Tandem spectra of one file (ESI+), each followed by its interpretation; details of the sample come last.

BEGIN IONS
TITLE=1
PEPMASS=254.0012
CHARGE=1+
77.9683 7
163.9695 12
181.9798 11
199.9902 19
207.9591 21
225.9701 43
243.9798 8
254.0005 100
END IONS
Reads as inorganic or metal-containing ion. RT = 23 s

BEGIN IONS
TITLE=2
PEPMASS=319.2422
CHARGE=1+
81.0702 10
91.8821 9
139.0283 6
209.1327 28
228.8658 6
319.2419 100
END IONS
Tentative composition C24H31+. RT = 160 s.
Peak formulas, by exact mass: 319.2419 = C24H31+ precursor | 209.1327 = C16H17+ | 81.0702 = C6H9+

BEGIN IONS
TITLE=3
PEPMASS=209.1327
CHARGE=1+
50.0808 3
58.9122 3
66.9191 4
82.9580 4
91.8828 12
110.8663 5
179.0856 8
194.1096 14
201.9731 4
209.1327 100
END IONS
Tentative composition C16H17+. RT = 186 s

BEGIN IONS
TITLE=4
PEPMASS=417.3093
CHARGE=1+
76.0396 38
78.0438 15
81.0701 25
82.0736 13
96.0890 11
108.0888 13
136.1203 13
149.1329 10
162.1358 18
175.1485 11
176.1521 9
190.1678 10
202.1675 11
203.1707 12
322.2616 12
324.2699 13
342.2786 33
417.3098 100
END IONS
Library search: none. Formula: undetermined. Fragments with one fitting formula: 149.1329 C11H17+, 81.0701 C6H9+, 76.0396 C2H6NO2+. RT = 188 s

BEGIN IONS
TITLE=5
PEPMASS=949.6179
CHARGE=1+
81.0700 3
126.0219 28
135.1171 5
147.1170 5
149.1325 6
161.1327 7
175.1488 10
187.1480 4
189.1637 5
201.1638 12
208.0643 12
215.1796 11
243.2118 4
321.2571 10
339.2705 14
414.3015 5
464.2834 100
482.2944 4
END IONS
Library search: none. Formula: undetermined. Fragments with one fitting formula: 161.1327 C12H17+, 149.1325 C11H17+. RT = 189 s

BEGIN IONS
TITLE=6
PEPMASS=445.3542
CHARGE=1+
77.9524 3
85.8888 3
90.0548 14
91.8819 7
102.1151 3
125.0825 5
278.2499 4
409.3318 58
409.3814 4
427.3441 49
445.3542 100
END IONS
C26H45N4O2+; most likely C26H44N4O2 as [M+H]+. No structure assigned. Class: Steroids and steroid derivatives. RT = 198 s.
Chance of each structure for C26H44N4O2 [M+H]+: CCC1C(O)C2C3CCC(C(C)CCc4nn[nH]n4)C3(C)CCC2C2(C)CCC(O)CC12: 20% | CCC1C(O)C2C3CCC(CCCc4nc(N)n[nH]4)C3(C)CCC2C2(C)CCC(O)CC12: 6% | CC(CCc1nc(N)n[nH]1)C1CCC2C3C(CCC12C)C1(C)CCC(O)CC1CC3(C)O (in silico): 3% | other: 71%
Peak formulas, by exact mass: 445.3542 = C26H45N4O2+ precursor | 427.3441 = C26H43N4O+ (H2O lost) | 409.3318 = C26H41N4+ (2 H2O lost) | 125.0825 = C5H9N4+ | 90.0548 = C3H8NO2+

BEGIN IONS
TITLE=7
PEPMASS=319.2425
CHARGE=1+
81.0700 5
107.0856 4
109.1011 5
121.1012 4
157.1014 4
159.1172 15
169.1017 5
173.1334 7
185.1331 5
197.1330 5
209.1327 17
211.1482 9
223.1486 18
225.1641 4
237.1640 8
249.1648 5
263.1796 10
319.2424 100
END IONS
Tentative composition C24H31+. RT = 209 s.
Peak formulas, by exact mass: 319.2424 = C24H31+ precursor | 263.1796 = C20H23+ (C4H8 lost) | 249.1648 = C19H21+ (C5H10 lost) | 237.1640 = C18H21+ (C6H10 lost) | 225.1641 = C17H21+ (C7H10 lost) | 223.1486 = C17H19+ (C7H12 lost) | 211.1482 = C16H19+ | 209.1327 = C16H17+ | 197.1330 = C15H17+ | 185.1331 = C14H17+ | 173.1334 = C13H17+ | 169.1017 = C13H13+ | 159.1172 = C12H15+ | 157.1014 = C12H13+ | 109.1011 = C8H13+ | 107.0856 = C8H11+ | 81.0700 = C6H9+

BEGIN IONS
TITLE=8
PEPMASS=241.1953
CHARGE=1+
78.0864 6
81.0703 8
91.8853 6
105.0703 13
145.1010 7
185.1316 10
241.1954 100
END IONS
Tentative composition C18H25+. RT = 217 s.
Peak formulas, by exact mass: 241.1954 = C18H25+ precursor | 145.1010 = C11H13+ (C7H12 lost) | 105.0703 = C8H9+ | 81.0703 = C6H9+

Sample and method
MS platform: Q Exactive
Study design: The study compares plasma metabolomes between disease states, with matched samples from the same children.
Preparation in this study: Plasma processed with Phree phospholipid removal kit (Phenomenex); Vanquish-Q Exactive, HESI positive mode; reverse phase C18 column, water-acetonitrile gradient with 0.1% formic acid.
Run type: standard
Extract: methanol-water 1:1
Method: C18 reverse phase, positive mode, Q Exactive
Material: standard mix of compounds
Project: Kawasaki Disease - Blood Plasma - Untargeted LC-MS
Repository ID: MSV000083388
